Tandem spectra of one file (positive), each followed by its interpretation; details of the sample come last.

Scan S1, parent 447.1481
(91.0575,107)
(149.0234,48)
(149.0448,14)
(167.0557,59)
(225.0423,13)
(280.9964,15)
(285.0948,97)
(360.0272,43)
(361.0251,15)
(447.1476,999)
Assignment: Neutral losses: C6H10O5 to 285.0948. Tentative formulas, best first: C22H22F3N4OS+ 0.25. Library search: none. tR 0.5 min.

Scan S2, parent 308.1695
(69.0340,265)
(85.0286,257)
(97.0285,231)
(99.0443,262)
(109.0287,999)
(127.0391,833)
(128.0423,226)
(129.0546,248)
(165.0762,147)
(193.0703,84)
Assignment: Low-mass fragments fit 85.0286 C4H5O2+, 69.0340 C4H5O+. Formula: undetermined. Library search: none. tR 0.5 min.

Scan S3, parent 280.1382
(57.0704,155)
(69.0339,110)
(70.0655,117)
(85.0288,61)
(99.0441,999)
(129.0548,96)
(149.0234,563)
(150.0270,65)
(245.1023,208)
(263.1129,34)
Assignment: Ion formula probably C14H19N2O4+. The selected precursor is its M+1 isotope peak. (p = 0.50). tR 0.6 min.

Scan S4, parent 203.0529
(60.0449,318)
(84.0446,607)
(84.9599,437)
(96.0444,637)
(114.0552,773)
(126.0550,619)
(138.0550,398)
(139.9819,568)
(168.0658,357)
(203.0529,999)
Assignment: Ion formula probably C6H12NaO6+. The call may need more than this one scan. Much of the strong signal is not assigned to this ion. tR 0.9 min.

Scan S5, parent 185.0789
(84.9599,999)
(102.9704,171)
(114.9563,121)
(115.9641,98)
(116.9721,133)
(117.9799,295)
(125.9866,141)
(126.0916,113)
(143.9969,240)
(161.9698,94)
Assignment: Reads as inorganic or metal-containing ion. (p = 0.80). tR 1.4 min.

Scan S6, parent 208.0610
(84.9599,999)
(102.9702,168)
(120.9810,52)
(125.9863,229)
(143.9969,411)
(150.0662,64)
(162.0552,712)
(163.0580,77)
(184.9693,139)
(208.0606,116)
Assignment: Probably not a sample metabolite as such: calcium adduct ion, CaC4H14N3O4+. (p = 0.60). tR 1.5 min.

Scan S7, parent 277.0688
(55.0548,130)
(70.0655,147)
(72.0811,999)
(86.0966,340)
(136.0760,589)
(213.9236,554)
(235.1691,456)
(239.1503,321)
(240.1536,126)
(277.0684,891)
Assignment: Low-mass fragments fit 86.0966 C5H12N+, 72.0811 C4H10N+, 70.0655 C4H8N+, 55.0548 C4H7+. Commonly read as 86.0966 (leucine or isoleucine immonium), though other structures fit. Formula: undetermined. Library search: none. tR 1.9 min.

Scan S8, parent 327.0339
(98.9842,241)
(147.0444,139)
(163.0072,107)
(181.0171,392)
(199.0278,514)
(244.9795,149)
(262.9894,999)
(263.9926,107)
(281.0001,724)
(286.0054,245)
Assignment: Formula: undetermined. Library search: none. tR 1.9 min.

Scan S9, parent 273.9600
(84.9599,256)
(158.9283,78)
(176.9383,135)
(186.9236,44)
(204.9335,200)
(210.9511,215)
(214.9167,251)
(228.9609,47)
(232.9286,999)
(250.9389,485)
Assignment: Reads as inorganic or metal-containing ion. (p = 0.80). tR 2.2 min.

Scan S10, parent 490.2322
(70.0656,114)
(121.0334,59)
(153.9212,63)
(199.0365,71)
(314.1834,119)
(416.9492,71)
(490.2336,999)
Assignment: [M+Na]+ of C26H33N3O5; a weak lead is COc1cc(C=CC(=O)NCCCNCCCCNC(=O)C=Cc2ccc(O)cc2)ccc1O or something close to it. Another ion of the same compound would help confirm this. (p = 0.51). tR 2.5 min.
Fragment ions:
490.2336 = C26H33N3NaO5+ precursor
314.1834 = C16H25N3NaO2+
199.0365 = C10H8NaO3+
70.0656 = C4H8N+

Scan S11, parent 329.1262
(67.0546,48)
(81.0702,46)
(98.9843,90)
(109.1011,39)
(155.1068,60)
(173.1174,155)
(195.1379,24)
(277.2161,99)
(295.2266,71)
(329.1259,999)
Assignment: Low-mass fragments fit 109.1011 C8H13+, 81.0702 C6H9+, 67.0546 C5H7+. Formula: undetermined. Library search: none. tR 3.8 min.

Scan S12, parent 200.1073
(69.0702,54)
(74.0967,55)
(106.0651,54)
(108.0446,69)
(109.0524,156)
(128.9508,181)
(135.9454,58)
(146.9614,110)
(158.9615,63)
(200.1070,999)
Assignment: C13H14NO+; most likely C13H13NO as [M+H]+. No structure assigned. tR 4.3 min.

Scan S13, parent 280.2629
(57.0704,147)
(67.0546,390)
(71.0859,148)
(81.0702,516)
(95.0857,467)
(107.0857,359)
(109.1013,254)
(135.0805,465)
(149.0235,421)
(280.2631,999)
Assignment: A weak lead: SPB 18:2;O2, C18H35NO2, [M+H-H2O]+. (p = 0.61). tR 4.8 min.
Fragment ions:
280.2631 = C18H34NO+ precursor
135.0805 = C9H11O+
109.1013 = C8H13+
107.0857 = C8H11+
95.0857 = C7H11+
81.0702 = C6H9+
71.0859 = C5H11+
67.0546 = C5H7+
57.0704 = C4H9+

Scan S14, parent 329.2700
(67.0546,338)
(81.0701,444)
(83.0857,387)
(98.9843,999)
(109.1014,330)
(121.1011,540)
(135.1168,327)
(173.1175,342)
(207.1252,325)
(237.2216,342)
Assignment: Composition C19H37O4+; not identified further. Likely class: Glycerolipids. (p = 1.00). tR 5.0 min.
Fragment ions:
237.2216 = C16H29O+
173.1175 = C9H17O3+
135.1168 = C10H15+
121.1011 = C9H13+
109.1014 = C8H13+
83.0857 = C6H11+
81.0701 = C6H9+
67.0546 = C5H7+

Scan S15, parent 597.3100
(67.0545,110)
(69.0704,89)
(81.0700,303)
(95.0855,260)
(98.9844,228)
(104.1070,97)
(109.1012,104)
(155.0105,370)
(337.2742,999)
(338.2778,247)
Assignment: Low-mass fragments fit 109.1012 C8H13+, 104.1070 C5H14NO+, 95.0855 C7H11+, 81.0700 C6H9+, 69.0704 C5H9+, 67.0545 C5H7+. Formula: undetermined. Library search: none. tR 5.0 min.

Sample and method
Acquired on: Q Exactive
Study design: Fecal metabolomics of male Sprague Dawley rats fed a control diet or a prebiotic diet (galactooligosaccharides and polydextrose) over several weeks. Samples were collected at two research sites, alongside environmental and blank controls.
Run type: medium control
Material: food
Treatment: prebiotic diet (GOS and PDX)
Study: ONR RatStudy
